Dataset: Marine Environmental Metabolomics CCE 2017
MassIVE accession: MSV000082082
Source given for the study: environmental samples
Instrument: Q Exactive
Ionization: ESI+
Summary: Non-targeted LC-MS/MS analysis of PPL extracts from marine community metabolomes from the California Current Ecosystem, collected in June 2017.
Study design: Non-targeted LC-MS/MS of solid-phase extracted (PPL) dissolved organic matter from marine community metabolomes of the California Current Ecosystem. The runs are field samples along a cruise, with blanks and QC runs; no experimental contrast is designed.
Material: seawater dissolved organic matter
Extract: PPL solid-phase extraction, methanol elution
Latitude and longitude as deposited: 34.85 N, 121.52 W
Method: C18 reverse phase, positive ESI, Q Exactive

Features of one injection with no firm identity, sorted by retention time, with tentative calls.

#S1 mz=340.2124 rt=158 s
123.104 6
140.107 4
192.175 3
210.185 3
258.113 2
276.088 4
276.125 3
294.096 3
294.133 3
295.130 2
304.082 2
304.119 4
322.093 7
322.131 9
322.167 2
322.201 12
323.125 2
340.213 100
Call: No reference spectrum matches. No formula scored well. By mass alone: 140.107 C8H14NO+.

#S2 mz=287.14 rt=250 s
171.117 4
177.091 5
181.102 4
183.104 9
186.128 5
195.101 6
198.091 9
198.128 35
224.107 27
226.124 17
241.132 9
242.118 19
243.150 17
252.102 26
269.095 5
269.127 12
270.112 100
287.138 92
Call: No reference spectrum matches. No formula scored well.

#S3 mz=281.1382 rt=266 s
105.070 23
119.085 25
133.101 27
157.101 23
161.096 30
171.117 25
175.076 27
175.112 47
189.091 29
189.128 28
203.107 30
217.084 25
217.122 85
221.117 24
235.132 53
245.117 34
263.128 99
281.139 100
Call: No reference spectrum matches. No formula scored well. By mass alone: 171.117 C13H15+, 119.085 C9H11+, 105.070 C8H9+.

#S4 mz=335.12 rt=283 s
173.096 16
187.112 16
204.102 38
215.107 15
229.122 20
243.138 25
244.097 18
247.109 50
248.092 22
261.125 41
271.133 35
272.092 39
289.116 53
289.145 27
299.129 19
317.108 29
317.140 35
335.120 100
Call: Reads as calcium adduct ion (CaC16H24N2OCl+). (p = 0.60)

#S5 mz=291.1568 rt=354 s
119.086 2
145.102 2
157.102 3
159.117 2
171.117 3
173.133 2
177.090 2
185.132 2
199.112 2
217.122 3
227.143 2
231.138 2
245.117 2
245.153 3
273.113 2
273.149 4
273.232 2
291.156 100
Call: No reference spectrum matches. No formula scored well. By mass alone: 119.086 C9H11+.

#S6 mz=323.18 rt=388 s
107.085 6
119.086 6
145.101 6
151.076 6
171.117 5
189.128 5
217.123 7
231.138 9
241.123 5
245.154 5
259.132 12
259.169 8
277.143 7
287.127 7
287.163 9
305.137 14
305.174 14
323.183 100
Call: Reads as calcium adduct ion (CaC13H33NO3S+). (p = 0.54)

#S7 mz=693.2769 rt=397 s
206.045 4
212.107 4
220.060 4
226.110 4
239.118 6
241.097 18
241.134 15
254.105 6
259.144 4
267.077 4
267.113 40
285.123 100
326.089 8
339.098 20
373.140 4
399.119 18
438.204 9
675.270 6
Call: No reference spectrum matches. No formula scored well.

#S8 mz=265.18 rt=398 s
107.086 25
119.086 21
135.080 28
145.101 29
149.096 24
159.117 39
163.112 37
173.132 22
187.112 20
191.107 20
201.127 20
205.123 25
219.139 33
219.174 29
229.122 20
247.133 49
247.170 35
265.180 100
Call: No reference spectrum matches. No formula scored well. By mass alone: 173.132 C13H17+, 163.112 C11H15O+, 149.096 C10H13O+, 135.080 C9H11O+, 119.086 C9H11+, 107.086 C8H11+.

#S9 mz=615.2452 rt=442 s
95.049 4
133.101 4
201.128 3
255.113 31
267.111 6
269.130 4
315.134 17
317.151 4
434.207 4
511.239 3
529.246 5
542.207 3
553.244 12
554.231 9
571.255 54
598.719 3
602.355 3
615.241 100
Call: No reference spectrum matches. No formula scored well. By mass alone: 95.049 C6H7O+.

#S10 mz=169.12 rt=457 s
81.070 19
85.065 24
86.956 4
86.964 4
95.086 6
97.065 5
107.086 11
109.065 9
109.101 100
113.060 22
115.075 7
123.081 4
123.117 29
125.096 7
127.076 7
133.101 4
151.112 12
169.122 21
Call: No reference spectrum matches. No formula scored well. By mass alone: 125.096 C8H13O+, 109.065 C7H9O+, 97.065 C6H9O+, 95.086 C7H11+.

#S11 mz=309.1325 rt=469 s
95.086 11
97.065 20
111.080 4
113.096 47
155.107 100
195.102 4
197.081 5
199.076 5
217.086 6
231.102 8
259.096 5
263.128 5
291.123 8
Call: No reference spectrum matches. No formula scored well. By mass alone: 155.107 C9H15O2+, 113.096 C7H13O+, 97.065 C6H9O+, 95.086 C7H11+.

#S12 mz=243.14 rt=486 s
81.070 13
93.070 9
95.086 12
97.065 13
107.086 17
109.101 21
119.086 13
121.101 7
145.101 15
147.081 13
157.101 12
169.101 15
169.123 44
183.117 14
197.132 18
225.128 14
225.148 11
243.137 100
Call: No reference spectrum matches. No formula scored well. By mass alone: 169.123 C10H17O2+, 169.101 C13H13+, 119.086 C9H11+, 109.101 C8H13+, 107.086 C8H11+, 97.065 C6H9O+, 95.086 C7H11+, 93.070 C7H9+, 81.070 C6H9+.

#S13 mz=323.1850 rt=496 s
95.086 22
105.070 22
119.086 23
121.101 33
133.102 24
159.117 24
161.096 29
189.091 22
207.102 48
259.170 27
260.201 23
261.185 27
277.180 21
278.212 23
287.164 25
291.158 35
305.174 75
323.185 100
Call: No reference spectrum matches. No formula scored well. By mass alone: 119.086 C9H11+, 105.070 C8H9+, 95.086 C7H11+.

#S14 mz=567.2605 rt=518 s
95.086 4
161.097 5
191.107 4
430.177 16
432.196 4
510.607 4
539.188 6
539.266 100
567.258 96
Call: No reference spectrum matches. No formula scored well.

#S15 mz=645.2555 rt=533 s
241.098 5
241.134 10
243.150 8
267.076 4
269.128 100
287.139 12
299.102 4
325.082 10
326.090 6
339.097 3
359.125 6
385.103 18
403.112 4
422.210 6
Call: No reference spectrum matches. No formula scored well.

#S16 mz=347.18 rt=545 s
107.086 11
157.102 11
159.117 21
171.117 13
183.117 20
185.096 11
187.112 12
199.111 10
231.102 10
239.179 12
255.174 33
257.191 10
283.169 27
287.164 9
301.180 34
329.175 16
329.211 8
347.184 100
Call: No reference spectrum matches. No formula scored well. By mass alone: 171.117 C13H15+, 107.086 C8H11+.

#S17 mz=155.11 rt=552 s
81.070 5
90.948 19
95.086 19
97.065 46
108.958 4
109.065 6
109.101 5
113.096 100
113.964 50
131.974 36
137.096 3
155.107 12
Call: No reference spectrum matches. No formula scored well.

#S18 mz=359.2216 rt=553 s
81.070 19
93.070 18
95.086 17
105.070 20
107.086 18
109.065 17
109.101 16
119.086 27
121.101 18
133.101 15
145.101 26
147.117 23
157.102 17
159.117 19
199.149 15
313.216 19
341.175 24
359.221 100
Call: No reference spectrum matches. No formula scored well. By mass alone: 147.117 C11H15+, 119.086 C9H11+, 109.101 C8H13+, 109.065 C7H9O+, 107.086 C8H11+, 105.070 C8H9+, 95.086 C7H11+, 93.070 C7H9+, 81.070 C6H9+.

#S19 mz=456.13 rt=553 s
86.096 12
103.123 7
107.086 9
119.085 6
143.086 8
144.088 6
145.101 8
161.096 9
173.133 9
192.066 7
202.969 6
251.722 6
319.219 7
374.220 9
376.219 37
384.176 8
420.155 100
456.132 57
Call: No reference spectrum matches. No formula scored well. By mass alone: 143.086 C11H11+, 119.085 C9H11+, 103.123 C5H15N2+, 86.096 C5H12N+.

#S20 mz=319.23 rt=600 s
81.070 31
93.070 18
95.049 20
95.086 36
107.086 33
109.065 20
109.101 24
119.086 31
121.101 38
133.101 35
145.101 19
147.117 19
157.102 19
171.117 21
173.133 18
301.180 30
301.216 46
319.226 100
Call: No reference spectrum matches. No formula scored well. By mass alone: 119.086 C9H11+, 109.101 C8H13+, 109.065 C7H9O+, 107.086 C8H11+, 95.086 C7H11+, 95.049 C6H7O+, 93.070 C7H9+, 81.070 C6H9+.

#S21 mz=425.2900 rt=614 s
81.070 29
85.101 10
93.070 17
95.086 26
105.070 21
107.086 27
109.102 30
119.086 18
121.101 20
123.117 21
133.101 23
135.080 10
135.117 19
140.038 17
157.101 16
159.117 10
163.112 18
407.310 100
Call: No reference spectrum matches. No formula scored well. By mass alone: 163.112 C11H15O+, 135.117 C10H15+, 135.080 C9H11O+, 123.117 C9H15+, 119.086 C9H11+, 109.102 C8H13+, 107.086 C8H11+, 105.070 C8H9+, 95.086 C7H11+, 93.070 C7H9+, 85.101 C6H13+, 81.070 C6H9+.

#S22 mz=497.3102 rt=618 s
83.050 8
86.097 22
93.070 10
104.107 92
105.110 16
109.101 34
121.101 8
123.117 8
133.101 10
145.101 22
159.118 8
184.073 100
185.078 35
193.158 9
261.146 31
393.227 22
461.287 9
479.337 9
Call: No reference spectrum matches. No formula scored well. By mass alone: 123.117 C9H15+, 109.101 C8H13+, 104.107 C5H14NO+, 93.070 C7H9+, 86.097 C5H12N+, 83.050 C5H7O+. Commonly read as 104.107 (choline), though other structures fit.

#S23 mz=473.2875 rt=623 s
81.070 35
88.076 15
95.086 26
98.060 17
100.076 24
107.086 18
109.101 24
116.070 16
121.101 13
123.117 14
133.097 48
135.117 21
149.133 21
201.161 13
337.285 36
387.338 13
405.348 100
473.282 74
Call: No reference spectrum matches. No formula scored well. By mass alone: 149.133 C11H17+, 135.117 C10H15+, 123.117 C9H15+, 116.070 C5H10NO2+, 109.101 C8H13+, 107.086 C8H11+, 100.076 C5H10NO+, 98.060 C5H8NO+, 95.086 C7H11+, 88.076 C4H10NO+, 81.070 C6H9+.
